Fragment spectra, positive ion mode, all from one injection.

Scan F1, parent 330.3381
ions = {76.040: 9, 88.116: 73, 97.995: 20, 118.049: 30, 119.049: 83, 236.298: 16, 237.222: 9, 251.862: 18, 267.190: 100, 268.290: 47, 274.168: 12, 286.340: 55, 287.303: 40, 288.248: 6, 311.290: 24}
Ion formula probably C20H44NO2+. Some main peaks are unassigned, so the spectrum may be mixed. Retention 1398 s.

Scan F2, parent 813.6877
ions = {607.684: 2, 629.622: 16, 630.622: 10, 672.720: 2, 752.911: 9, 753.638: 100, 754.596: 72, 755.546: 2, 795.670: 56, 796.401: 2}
Ion formula probably C47H94N2O6P+. This scan alone may not settle the call. Retention 1399 s.

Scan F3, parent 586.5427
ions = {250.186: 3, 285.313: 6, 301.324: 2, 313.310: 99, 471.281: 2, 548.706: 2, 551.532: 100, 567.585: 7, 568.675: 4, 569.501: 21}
Ion formula probably C35H72NO5+. This scan alone may not settle the call. Retention 1402 s.

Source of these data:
Species: Homo sapiens
Instrument: LTQ Orbitrap Velos
Study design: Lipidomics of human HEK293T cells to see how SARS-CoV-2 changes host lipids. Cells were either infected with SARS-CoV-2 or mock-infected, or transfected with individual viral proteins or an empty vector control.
Sample: time: 48 h; material: cells; strain: HEK293T
Project: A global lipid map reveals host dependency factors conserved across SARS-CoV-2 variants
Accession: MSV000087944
